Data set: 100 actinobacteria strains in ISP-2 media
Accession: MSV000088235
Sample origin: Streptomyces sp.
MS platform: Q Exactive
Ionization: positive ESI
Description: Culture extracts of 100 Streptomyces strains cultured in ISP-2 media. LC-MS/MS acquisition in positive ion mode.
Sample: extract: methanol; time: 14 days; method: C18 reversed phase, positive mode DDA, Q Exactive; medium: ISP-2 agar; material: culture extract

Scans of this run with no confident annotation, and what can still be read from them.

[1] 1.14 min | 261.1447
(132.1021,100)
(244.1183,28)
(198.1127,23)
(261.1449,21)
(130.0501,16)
Neutral losses: NH3 to 244.1183, C5H7NO3 to 132.1021. Tentatively gamma-Glutamylleucine, CC(C)CC(NC(=O)CCC(N)C(=O)O)C(=O)O or a related isomer (C11H20N2O5, [M+H]+). Class: Carboxylic acids and derivatives.
Candidates for C11H20N2O5 [M+H]+, with the chance of each: gamma-Glutamylleucine, CC(C)CC(NC(=O)CCC(N)C(=O)O)C(=O)O 67%; gamma-Glu-Ile, CCC(C)C(NC(=O)CCC(N)C(=O)O)C(=O)O 9%; not listed 24%

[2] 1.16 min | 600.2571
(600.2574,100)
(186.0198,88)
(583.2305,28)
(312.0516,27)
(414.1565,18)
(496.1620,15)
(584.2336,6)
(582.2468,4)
Neutral losses: NH3 to 583.2305.

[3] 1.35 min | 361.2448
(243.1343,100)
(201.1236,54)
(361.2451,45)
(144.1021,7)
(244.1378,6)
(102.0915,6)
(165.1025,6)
Peaks explained: 243.1343 C11H19N2O4+, 201.1236 C9H17N2O3+. Likely CC(=O)N(O)CCCCCNC(=O)CCC(=O)N(O)CCCCCN (C16H32N4O5, [M+H]+). Class: Fatty Acyls.
Candidates for C16H32N4O5 [M+H]+, with the chance of each: CC(=O)N(O)CCCCCNC(=O)CCC(=O)N(O)CCCCCN 76%; not listed 24%

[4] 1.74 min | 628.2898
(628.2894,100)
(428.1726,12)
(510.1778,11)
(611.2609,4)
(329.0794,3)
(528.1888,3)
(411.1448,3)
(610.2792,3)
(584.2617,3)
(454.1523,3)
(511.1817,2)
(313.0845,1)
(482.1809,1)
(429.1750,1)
Neutral losses: H2O to 610.2792. Ranked ion formulas (unconfirmed): C32H42N3O10+ (score 0.11, explains 95%).

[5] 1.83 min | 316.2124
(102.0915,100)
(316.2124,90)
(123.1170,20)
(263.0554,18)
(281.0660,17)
Fragment formulas: 123.1170 C9H15+, 102.0915 C5H12NO+. C16H30NO5+; most likely C16H29NO5 as [M+H]+. No structure assigned.
Candidates for C16H29NO5 [M+H]+, with the chance of each: COC(=O)CCC(=O)OCCN1C(C)(C)CC(O)CC1(C)C 11%; CC1(C)CC(OC(=O)CCCC(=O)O)CC(C)(C)N1CCO (in silico) 3%; COC(=O)CCC(=O)OC1CC(C)(C)N(CCO)C(C)(C)C1 (in silico) 3%; not listed 83%

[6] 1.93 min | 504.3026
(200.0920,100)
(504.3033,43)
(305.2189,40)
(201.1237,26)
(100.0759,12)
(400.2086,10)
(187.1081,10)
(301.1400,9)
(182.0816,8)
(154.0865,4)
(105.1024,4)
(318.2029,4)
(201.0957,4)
C22H42N5O8+; most likely C22H41N5O8 as [M+H]+. No structure assigned. This scan alone may not settle the call.

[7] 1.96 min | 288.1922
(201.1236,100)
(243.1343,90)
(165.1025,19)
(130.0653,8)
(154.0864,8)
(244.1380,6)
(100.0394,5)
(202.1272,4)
Neutral losses: C2H7N to 243.1343. C13H26N3O4+; most likely C13H25N3O4 as [M+H]+. No structure assigned. This scan alone may not settle the call.
Candidates for C13H25N3O4 [M+H]+, with the chance of each: Val-Gly-Ile, CCC(C)C(NC(=O)CNC(=O)C(N)C(C)C)C(=O)O 13%; Val-Gly-Leu, CC(C)CC(NC(=O)CNC(=O)C(N)C(C)C)C(=O)O 4%; not listed 83%

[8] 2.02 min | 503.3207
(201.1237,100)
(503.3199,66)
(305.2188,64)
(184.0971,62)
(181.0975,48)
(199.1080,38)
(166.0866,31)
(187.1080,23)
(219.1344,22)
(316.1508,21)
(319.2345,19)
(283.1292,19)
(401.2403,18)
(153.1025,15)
Fragments with one fitting formula: 153.1025 C8H13N2O+. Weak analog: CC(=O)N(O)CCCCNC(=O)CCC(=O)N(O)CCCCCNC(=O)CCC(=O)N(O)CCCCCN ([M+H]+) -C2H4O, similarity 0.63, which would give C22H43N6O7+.

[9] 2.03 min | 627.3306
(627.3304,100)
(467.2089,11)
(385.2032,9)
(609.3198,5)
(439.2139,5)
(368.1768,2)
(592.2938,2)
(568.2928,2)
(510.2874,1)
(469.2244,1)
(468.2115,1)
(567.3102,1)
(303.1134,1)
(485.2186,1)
Neutral losses: H2O to 609.3198, H2O + NH3 to 592.2938. Ranked ion formulas (unconfirmed): C31H51N2O9S+ (score 0.24, explains 94%).

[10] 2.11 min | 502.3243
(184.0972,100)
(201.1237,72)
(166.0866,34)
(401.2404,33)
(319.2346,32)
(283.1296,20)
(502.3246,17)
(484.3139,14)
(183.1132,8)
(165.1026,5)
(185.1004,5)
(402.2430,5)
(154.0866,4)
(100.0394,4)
Neutral losses: H2O to 484.3139. Likely NCCCCCN(O)C(=O)CCC(=O)NCCCCCN(O)C(=O)CCC(=O)NCCCCC=O (C23H43N5O7, [M+H]+). Class: Fatty Acyls.
Candidates for C23H43N5O7 [M+H]+, with the chance of each: NCCCCCN(O)C(=O)CCC(=O)NCCCCCN(O)C(=O)CCC(=O)NCCCCC=O 71%; not listed 29%

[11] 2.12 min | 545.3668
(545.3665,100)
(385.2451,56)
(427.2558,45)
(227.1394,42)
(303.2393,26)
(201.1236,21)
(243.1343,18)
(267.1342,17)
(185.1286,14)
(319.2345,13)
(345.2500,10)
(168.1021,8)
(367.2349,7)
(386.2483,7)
Tentatively CC(=O)N(O)CCCCCNC(=O)CCC(=O)NCCCCCNC(=O)CCC(=O)N(O)CCCCCN or a related isomer (C25H48N6O7, [M+H]+). Class: Fatty Acyls.
Candidates for C25H48N6O7 [M+H]+, with the chance of each: CC(=O)N(O)CCCCCNC(=O)CCC(=O)NCCCCCNC(=O)CCC(=O)N(O)CCCCCN 28%; CC(=O)N(O)CCCCCNC(=O)CCC(=O)N(O)CCCCCNC(=O)CCC(=O)NCCCCCN 12%; not listed 60%

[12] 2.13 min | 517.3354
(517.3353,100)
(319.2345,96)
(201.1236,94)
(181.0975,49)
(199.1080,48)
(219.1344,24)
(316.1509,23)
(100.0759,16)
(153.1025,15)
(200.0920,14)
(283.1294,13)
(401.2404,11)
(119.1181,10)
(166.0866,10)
Main product ions: 319.2345 C14H31N4O4+, 201.1236 C9H17N2O3+, 181.0975 C9H13N2O2+. Tentatively abloxime / IC202C, NCCCCCN(O)C(=O)CCC(=O)NCCCCCN(O)C(=O)CCC(=O)NCCCCC=NO or a related isomer (C23H44N6O7, [M+H]+).

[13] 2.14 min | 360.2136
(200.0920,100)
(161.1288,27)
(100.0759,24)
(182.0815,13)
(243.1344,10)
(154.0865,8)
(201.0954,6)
C16H30N3O6+; most likely C16H29N3O6 as [M+H]+. No structure assigned.
Candidates for C16H29N3O6 [M+H]+, with the chance of each: CC(=O)NCCCCCN(O)C(=O)CCC(=O)NC(C(=O)O)C(C)C (in silico) 6%; CC(=O)NCCCCCN(O)C(=O)CCC(=O)NCCCCC(=O)O (in silico) 4%; not listed 90%

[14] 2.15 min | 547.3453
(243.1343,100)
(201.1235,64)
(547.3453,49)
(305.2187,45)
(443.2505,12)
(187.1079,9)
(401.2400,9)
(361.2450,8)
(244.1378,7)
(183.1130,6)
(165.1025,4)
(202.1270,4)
Main product ions: 443.2505 C20H35N4O7+, 305.2187 C13H29N4O4+, 201.1235 C9H17N2O3+. Tentatively CC(=O)N(O)CCCCCNC(=O)CCC(=O)N(O)CCCCCNC(=O)CCC(=O)N(O)CCCCN (C24H46N6O8, [M+H]+). Class: Fatty Acyls.
Candidates for C24H46N6O8 [M+H]+, with the chance of each: CC(=O)N(O)CCCCCNC(=O)CCC(=O)N(O)CCCCCNC(=O)CCC(=O)N(O)CCCCN 52%; not listed 48%

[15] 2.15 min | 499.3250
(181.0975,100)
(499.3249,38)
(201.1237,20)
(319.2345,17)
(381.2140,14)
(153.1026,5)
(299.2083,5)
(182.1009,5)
C23H43N6O6+; most likely C23H42N6O6 as [M+H]+. No structure assigned. Class: Fatty Acyls.
